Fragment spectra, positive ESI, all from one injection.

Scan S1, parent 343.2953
Minor (up to 10%): 69.0707 [C5H9+], 70.0654 [C4H8N+], 81.0700 [C6H9+], 107.0856 [C8H11+], 144.1384 [C8H18NO+], 170.1564, 193.1591, 219.1413, 309.1894. Moderate (10 to 50%): 72.0810 [C4H10N+], 86.0965 [C5H12N+], 109.1012 [C8H13+], 126.1294, 127.1119 [C8H15O+], 140.1454, 186.1491 [C10H20NO2+]. Major (over 50%): 158.1539 [C9H20NO+], 343.2954 [C19H39N2O3+ precursor].
Which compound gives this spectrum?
Ion formula probably C19H39N2O3+. Estimated probability 0.50. Retention time: 2.8 min.

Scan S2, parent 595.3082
Minor (up to 10%): 72.0811 [C4H10N+], 120.0822, 136.0774, 180.1042, 333.2263, 334.2292. Moderate (10 to 50%): 70.0654 [C4H8N+], 86.0965 [C5H12N+], 208.0641 [C13H8N2O+•], 209.1325 [C16H17+], 227.1436 [C16H19O+], 319.2421, 337.2521, 462.2667 [C20H38N4O8+•], 470.2911 [C26H38N4O4+•], 471.2929. Major (over 50%): 126.0222, 595.3047 [C27H43N6O9+ precursor].
Which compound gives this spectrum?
Ion formula probably C27H43N6O9+. This spectrum alone may not be enough to confirm it. Estimated probability 0.57. Retention time: 2.8 min.
Chance of each structure for C27H42N6O9 [M+H]+: CC(O)C(NC(=O)C1CCCN1C(=O)C1CCCN1C(=O)C1CCCN1C(=O)C(N)CO)C(=O)N1CCCC1C(=O)O (in silico): 12%; none of these: 88%

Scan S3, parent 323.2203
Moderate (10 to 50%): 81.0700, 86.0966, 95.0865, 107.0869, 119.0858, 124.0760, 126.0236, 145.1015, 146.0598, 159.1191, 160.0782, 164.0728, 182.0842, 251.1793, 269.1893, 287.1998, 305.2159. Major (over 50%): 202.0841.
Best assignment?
Neutral losses: 2 H2O to 287.1998, 3 H2O to 269.1893. Low-mass fragments fit 145.1015 C11H13+, 119.0858 C9H11+, 95.0865 C7H11+, 86.0966 C5H12N+, 81.0700 C6H9+. Retention time: 2.8 min.

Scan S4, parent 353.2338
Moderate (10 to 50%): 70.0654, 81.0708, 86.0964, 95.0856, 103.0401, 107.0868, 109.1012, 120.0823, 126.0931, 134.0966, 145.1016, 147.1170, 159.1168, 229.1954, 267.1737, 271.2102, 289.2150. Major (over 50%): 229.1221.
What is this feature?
Low-mass fragments fit 159.1168 C12H15+, 147.1170 C11H15+, 145.1016 C11H13+, 134.0966 C9H12N+, 109.1012 C8H13+, 95.0856 C7H11+, 86.0964 C5H12N+, 81.0708 C6H9+, 70.0654 C4H8N+. Commonly read as 86.0964 (leucine or isoleucine immonium), 70.0654 (proline immonium), though other structures fit. Ranked ion formulas (unconfirmed): C21H29N4O+, score 0.21. Retention time: 2.8 min.

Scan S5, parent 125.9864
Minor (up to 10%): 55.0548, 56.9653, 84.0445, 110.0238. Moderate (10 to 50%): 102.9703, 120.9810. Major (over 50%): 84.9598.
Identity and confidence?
Likely calcium adduct ion: CaC3H4NO2+. Estimated probability 0.65. Retention time: 2.8 min.

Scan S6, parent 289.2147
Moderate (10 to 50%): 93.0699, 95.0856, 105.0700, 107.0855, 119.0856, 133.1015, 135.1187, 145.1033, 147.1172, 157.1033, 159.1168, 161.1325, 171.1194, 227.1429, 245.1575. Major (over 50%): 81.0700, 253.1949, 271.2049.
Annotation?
Neutral losses: H2O to 271.2049, 2 H2O to 253.1949. Ranked ion formulas (unconfirmed): C19H29O2+, score 0.82. If C19H29O2+: main product ions: 271.2049 C19H27O+, 253.1949 C19H25+, 227.1429 C16H19O+, 161.1325 C12H17+, 159.1168 C12H15+, 147.1172 C11H15+, 133.1015 C10H13+, 119.0856 C9H11+, 107.0855 C8H11+, 105.0700 C8H9+, 95.0856 C7H11+, 93.0699 C7H9+, 81.0700 C6H9+. Retention time: 2.8 min.

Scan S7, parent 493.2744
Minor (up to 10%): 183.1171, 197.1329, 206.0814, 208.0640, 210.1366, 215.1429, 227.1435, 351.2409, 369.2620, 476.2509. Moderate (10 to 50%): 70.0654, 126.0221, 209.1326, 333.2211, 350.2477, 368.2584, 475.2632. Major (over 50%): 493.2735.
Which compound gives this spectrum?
Neutral losses: H2O to 475.2632. Low-mass fragments fit 70.0654 C4H8N+. Commonly read as 70.0654 (proline immonium), though other structures fit. Ranked ion formulas (unconfirmed): C26H41N2O5S+, score 0.40. Retention time: 2.8 min.

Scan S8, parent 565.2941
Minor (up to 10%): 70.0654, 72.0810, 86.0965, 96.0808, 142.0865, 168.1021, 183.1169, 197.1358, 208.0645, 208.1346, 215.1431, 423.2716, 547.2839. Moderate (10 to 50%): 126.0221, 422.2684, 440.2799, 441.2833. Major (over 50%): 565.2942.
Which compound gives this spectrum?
Neutral losses: H2O to 547.2839. Low-mass fragments fit 96.0808 C6H10N+, 86.0965 C5H12N+, 72.0810 C4H10N+, 70.0654 C4H8N+. Commonly read as 86.0965 (leucine or isoleucine immonium), though other structures fit. Ranked ion formulas (unconfirmed): C29H45N2O7S+, score 0.24. Retention time: 2.9 min.

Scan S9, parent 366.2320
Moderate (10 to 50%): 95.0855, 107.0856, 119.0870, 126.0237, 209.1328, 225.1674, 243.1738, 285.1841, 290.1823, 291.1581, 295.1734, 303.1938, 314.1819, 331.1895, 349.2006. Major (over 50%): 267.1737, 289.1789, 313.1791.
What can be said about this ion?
Low-mass fragments fit 107.0856 C8H11+, 95.0855 C7H11+. Retention time: 2.9 min.

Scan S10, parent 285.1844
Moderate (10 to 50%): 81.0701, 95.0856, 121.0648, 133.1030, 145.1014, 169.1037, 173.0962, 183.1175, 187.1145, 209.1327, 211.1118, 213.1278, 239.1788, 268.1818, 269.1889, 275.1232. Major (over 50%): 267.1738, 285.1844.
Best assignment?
Neutral losses: H2O to 267.1738, CH2O2 to 239.1788. Low-mass fragments fit 145.1014 C11H13+, 95.0856 C7H11+, 81.0701 C6H9+. Retention time: 2.9 min.

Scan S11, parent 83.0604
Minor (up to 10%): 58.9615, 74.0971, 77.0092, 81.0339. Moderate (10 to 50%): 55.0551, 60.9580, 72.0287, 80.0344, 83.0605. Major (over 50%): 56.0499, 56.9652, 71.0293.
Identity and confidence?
Composition C4H7N2+; not identified further. A better scan would help confirm this. Some main peaks are unassigned, so the spectrum may be mixed. Retention time: 2.9 min.

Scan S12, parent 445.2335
Minor (up to 10%): 138.0631, 249.1592 [C14H21N2O2+]. Moderate (10 to 50%): 179.0702 [C10H11O3+], 251.1466, 268.1728, 445.2329 [C24H33N2O6+ precursor]. Major (over 50%): 72.0810 [C4H10N+], 137.0598 [C8H9O2+], 250.1432 [C14H20NO3+], 267.1696 [C14H23N2O3+].
Best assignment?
[M+H]+ of C24H32N2O6; best candidate, uncertain: JBIR-94, COc1cc(CCC(=O)NCCCCNC(=O)CCc2ccc(O)c(OC)c2)ccc1O. Class: Phenols. Estimated probability 0.70. Retention time: 2.9 min.
Chance of each structure for C24H32N2O6 [M+H]+: JBIR-94, COc1cc(CCC(=O)NCCCCNC(=O)CCc2ccc(O)c(OC)c2)ccc1O: 70%; none of these: 30%

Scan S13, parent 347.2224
Moderate (10 to 50%): 81.0699 [C6H9+], 107.0855 [C8H11+], 145.1012 [C11H13+], 147.1167 [C11H15+], 157.1010 [C12H13+], 159.1166 [C12H15+], 161.1322 [C12H17+], 203.1067 [C13H15O2+], 251.1788 [C19H23+], 265.1988, 312.2024, 313.1785 [C20H25O3+], 329.1775, 330.2195, 347.2275. Major (over 50%): 283.1732, 311.1990 [C21H27O2+], 329.2162.
What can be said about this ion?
Ion C21H31O4+, likely [M+H]+ of C21H30O4; structure open. Estimated probability 0.82. Retention time: 2.9 min.

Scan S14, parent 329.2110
Moderate (10 to 50%): 81.0699 [C6H9+], 105.0698 [C8H9+], 107.0855 [C8H11+], 121.1012 [C9H13+], 131.0856 [C10H11+], 145.1011 [C11H13+], 147.1168 [C11H15+], 159.1166 [C12H15+], 173.1324 [C13H17+], 183.1167 [C14H15+], 209.1325 [C16H17+], 265.1625, 265.1989, 267.1735 [C19H23O+], 295.1687 [C20H23O2+], 313.1788 [C20H25O3+]. Major (over 50%): 311.2049, 329.2150 [C21H29O3+ precursor].
What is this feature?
Composition C21H29O3+; not identified further. Estimated probability 1.00. Retention time: 2.9 min.

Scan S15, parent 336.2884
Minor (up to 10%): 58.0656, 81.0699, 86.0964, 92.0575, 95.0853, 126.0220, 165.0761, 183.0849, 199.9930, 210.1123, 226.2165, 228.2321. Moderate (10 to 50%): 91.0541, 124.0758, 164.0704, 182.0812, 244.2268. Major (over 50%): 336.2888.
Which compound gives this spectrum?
Composition C21H38NO2+; not identified further. Retention time: 2.9 min.

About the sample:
Organism: Mus musculus
Mass spectrometer: Q-Exactive
Preparation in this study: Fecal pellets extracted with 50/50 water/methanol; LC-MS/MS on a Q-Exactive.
Sample: setting: On counter; dose: 6 weeks; medium: high-fat diet; time: collection 6; extract: 50/50 water/methanol; cage: 8; material: feces; treatment: room air control; latitude and longitude as deposited: 32.84 N, 117.26 W; genotype: LDLR knockout
Title: Mouse Fecal Metabolites
Tags: Mouse, Fecal, Feces
